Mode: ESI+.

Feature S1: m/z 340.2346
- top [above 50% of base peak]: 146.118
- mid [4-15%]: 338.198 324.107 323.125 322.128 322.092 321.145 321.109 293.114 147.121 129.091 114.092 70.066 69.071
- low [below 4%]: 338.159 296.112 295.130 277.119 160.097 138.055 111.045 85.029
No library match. Ranked ion formulas (unconfirmed): C15H34NO7+ 0.09. tR 2.4 min.

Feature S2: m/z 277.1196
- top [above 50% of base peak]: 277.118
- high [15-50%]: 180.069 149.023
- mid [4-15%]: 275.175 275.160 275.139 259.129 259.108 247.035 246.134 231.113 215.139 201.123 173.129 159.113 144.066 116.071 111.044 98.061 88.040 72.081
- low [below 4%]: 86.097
The ion is C14H17N2O4+. This scan alone may not settle the call. tR 2.3 min.

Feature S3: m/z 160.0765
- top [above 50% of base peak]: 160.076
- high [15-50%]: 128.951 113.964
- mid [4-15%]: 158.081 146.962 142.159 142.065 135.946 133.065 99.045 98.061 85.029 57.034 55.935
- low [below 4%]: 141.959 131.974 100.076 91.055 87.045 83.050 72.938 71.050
Ion formula probably C10H10NO+. The call may need more than this one scan. tR 2.4 min.

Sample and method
Listed for the study as a whole: Synechococcus, environmental samples
Mass spectrometer: Q Exactive HF-X
Preparation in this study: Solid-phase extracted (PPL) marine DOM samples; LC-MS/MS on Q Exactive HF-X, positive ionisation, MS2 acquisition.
Run details: method: positive mode, MS2, Q Exactive HF-X
Title: DOM Interlab-LCMS 2021 - lab 18
Accession: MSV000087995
